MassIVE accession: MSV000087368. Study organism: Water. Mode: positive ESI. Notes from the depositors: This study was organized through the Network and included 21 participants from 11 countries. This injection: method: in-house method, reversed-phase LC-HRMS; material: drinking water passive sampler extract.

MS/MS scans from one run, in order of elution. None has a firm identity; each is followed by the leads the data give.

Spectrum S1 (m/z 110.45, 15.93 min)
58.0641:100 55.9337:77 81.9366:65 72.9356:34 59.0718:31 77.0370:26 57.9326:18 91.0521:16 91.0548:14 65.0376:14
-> No confident match or formula.

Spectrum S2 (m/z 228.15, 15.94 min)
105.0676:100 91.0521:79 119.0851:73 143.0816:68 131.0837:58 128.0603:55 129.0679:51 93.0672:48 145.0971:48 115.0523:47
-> Not annotated.

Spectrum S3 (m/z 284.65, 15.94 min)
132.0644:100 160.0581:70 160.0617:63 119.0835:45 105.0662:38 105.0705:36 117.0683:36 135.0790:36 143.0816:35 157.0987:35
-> No confident match or formula.

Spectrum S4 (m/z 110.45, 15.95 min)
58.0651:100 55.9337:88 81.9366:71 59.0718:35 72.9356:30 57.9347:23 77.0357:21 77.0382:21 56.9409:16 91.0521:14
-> Unassigned.

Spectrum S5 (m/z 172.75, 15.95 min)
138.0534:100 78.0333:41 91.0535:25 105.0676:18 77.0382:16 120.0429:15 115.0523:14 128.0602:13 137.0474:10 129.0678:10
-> Unknown.

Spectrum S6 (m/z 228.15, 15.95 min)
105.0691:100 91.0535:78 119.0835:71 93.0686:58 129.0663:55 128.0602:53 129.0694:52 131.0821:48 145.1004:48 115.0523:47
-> No annotation.

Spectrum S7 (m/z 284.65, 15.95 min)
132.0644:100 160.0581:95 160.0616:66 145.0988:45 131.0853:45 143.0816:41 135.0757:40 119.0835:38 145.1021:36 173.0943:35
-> No confident match or formula.

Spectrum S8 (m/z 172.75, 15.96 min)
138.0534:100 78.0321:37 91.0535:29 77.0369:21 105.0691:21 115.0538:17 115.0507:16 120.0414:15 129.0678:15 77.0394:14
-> No annotation.

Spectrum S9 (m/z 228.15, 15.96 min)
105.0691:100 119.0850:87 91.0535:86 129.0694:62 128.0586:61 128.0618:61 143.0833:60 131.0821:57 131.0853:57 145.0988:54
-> No annotation.

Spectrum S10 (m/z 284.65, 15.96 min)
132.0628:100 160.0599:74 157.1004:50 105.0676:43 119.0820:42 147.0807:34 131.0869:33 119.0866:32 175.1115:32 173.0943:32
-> Not annotated.

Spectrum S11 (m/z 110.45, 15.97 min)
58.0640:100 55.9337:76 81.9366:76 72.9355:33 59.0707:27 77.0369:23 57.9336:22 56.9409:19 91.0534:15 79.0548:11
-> No confident match or formula.

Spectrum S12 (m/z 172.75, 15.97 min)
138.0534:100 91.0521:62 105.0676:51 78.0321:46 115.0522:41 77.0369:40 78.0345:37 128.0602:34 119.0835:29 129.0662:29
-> Not annotated.

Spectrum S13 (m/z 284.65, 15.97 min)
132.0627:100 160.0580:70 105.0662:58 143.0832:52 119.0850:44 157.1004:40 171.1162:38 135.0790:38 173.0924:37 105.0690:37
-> Unassigned.

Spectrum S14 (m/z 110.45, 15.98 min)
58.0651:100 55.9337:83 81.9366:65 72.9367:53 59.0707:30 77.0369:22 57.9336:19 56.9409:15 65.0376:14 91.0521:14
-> Not annotated.

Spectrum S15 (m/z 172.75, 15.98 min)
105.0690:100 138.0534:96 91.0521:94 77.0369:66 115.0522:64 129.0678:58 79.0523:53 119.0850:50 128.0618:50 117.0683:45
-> Unassigned.

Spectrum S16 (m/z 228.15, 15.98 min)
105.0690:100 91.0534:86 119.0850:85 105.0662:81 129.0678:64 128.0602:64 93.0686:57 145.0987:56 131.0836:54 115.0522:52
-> Unknown.

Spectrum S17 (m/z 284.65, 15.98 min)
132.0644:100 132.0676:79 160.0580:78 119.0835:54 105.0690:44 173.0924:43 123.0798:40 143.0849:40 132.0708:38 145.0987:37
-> No annotation.

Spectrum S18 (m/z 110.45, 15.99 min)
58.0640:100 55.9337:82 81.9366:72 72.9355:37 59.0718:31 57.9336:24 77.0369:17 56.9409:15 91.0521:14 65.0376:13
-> Unknown.

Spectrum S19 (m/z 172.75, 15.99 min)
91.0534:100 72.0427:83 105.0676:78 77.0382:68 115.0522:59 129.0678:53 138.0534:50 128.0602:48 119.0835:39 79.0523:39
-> No confident match or formula.

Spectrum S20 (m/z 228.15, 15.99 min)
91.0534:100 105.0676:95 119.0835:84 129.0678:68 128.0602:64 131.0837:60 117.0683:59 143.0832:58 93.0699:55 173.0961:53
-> Fragments with one fitting formula: 93.0699 C7H9+.

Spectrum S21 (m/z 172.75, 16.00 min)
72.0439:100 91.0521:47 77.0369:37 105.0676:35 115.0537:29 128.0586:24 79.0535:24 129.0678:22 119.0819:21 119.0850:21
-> Not annotated.

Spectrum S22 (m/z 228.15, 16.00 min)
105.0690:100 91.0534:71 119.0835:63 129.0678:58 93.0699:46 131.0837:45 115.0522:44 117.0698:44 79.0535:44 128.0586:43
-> Fragments with one fitting formula: 117.0698 C9H9+, 93.0699 C7H9+.

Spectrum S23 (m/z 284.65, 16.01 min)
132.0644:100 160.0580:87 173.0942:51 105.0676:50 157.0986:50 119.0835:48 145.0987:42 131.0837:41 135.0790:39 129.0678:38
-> Not annotated.

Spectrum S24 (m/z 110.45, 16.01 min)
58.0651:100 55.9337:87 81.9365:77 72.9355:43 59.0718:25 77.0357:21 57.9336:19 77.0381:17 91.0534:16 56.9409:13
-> Unknown.

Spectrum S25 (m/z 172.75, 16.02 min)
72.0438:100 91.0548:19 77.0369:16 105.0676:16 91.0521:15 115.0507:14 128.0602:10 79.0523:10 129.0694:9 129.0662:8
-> No confident match or formula.

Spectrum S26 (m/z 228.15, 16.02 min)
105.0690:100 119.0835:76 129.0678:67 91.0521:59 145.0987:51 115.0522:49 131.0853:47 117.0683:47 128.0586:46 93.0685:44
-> Unknown.

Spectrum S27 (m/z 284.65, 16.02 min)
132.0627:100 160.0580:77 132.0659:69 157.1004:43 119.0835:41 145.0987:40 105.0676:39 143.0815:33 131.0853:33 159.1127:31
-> Unassigned.

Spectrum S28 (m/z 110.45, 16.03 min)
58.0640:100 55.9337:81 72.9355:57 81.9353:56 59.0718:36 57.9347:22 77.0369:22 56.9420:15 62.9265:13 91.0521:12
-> No confident match or formula.

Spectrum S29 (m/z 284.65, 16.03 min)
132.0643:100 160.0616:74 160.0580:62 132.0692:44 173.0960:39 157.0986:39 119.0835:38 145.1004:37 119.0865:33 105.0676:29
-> No confident match or formula.

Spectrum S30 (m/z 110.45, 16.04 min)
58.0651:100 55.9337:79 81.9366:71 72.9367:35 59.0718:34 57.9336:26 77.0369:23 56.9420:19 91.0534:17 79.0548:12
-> No annotation.

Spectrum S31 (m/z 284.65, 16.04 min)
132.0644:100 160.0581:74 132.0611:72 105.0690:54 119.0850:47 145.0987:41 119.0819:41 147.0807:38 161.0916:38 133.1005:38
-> No confident match or formula.

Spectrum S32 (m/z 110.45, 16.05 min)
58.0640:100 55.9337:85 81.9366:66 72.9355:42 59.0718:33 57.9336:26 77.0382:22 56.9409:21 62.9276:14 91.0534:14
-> Unassigned.

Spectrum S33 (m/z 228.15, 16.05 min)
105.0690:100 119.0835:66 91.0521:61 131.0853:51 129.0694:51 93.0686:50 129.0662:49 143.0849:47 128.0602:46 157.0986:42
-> Unassigned.

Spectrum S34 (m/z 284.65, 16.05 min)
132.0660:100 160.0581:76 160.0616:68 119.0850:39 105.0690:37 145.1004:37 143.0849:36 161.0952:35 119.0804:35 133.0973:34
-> Unknown.
